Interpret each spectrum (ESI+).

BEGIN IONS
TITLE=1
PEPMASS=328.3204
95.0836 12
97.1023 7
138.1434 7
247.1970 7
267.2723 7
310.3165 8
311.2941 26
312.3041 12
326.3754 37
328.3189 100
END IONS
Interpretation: Composition C20H42NO2+; not identified further. RT = 6.0 min

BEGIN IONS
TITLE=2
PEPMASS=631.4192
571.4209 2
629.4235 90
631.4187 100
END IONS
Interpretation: Ion C32H62NaO10+, likely [M+Na]+ of C32H62O10; structure open. What was isolated is the M+2 isotope of that ion. RT = 6.3 min

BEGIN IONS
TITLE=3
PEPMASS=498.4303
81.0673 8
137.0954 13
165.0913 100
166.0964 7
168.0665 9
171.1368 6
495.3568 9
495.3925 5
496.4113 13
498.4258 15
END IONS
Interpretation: Tentative composition C33H56NO2+. RT = 6.8 min.
Peak assignments: 498.4258: precursor | 171.1368: C10H19O2+ | 165.0913: C10H13O2+ | 137.0954: C9H13O+

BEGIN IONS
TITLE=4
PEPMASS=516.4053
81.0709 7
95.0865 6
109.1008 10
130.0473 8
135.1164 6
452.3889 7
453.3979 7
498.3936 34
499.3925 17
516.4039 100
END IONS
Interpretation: Tentative composition C32H54NO4+. RT = 7.3 min

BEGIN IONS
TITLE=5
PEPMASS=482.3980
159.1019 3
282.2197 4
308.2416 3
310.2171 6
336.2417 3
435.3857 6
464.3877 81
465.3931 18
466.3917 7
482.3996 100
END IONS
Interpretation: Precursor loses H2O to 464.3877. Formula candidates: C32H52NO2+, score 0.94. Top candidate: [M+H]+ of C32H51NO2. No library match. RT = 7.4 min

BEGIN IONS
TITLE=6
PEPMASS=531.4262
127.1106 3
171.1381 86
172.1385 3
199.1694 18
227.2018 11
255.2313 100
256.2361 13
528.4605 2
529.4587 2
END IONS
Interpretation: Tentative composition C30H59O7+. RT = 7.5 min.
Peak assignments: 255.2313: C16H31O2+ | 199.1694: C12H23O2+ | 171.1381: C10H19O2+
Ranked candidates for C30H58O7 [M+H]+: CCCCCCCCCCCC(=O)OCCOCCOCCOCCOC(=O)CCCCCCCCC (0.48) | not listed (0.52)

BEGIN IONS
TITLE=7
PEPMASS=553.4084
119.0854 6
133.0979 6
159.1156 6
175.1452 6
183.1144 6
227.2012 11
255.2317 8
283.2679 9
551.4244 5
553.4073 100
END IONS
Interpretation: Low-mass fragments fit 119.0854 C9H11+. Formula: undetermined. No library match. RT = 7.5 min

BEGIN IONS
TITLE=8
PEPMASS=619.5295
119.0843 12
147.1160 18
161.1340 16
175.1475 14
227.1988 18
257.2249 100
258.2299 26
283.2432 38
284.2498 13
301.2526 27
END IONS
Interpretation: Low-mass fragments fit 147.1160 C11H15+. Formula: undetermined. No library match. RT = 7.9 min

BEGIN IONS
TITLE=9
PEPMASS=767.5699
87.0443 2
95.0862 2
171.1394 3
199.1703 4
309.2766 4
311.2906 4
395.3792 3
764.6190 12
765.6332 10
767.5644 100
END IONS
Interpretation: Low-mass fragments fit 87.0443 C4H7O2+. Formula: undetermined. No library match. RT = 8.0 min

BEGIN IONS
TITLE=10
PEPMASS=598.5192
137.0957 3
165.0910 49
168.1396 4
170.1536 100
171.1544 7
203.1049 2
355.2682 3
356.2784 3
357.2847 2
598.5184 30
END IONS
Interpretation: Low-mass fragments fit 170.1536 C10H20NO+, 165.0910 C10H13O2+. Formula: undetermined. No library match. RT = 8.3 min

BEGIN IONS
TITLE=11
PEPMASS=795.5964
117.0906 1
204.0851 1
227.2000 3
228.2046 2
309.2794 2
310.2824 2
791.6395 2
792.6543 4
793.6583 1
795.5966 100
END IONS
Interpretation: Low-mass fragments fit 117.0906 C6H13O2+. Formula: undetermined. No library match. RT = 8.5 min

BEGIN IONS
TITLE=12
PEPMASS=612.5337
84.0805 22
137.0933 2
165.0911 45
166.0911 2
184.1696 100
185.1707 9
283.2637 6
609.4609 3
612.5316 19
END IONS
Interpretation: Formula candidates: C40H70NO3+, score 0.73. Assuming C40H70NO3+: main product ions: 184.1696 C11H22NO+, 165.0911 C10H13O2+, 84.0805 C5H10N+. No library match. RT = 8.7 min

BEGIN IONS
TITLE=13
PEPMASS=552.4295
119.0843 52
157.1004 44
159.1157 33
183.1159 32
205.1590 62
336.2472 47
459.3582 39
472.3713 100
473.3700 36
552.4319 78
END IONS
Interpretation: Low-mass fragments fit 157.1004 C12H13+. Formula: undetermined. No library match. RT = 8.7 min

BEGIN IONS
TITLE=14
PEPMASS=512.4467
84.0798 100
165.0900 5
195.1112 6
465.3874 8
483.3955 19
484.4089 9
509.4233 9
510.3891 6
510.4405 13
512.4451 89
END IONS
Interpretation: Ion C34H58NO2+, likely [M+H]+ of C34H57NO2; structure open. This scan alone may not settle the call. RT = 9.1 min.
Peak assignments: 165.0900: C10H13O2+ | 84.0798: C5H10N+
Ranked candidates for C34H57NO2 [M+H]+: CC(C)CCCC(C)C1CCC2C3CC=C4CC(OC(=O)CCN5CCCC5)CCC4(C)C3CCC12C (0.25) | CC(=O)OC1CCC2(C)C(=CC(N3CCCCC3)C3C2CCC2(C)C(C(C)CCCC(C)C)CCC32)C1 (0.03) | not listed (0.72)

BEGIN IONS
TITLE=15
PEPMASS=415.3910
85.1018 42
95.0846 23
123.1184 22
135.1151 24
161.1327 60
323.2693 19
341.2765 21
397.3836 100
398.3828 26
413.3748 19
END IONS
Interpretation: Tentative composition C27H52NaO+. Another ion of the same compound would help confirm this. RT = 9.4 min

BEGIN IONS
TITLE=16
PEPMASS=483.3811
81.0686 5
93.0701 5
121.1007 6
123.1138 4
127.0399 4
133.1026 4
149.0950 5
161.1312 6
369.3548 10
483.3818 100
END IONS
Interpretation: Tentative composition C32H51O3+. This scan alone may not settle the call. RT = 9.4 min

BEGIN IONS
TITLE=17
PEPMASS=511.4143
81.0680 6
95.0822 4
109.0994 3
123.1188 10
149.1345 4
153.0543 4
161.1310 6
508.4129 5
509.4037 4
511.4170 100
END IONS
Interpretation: Low-mass fragments fit 153.0543 C8H9O3+. Formula: undetermined. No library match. RT = 9.9 min

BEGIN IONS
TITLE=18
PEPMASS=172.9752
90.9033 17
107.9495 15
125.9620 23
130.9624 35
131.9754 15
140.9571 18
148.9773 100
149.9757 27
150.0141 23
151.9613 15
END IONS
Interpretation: Likely inorganic or metal-containing ion. RT = 10.7 min

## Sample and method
Organism: Homo sapiens
Instrument: maXis
Sample: material: feces (swab extract); extract: 90% ethanol
Data set: AMG 500 09202016
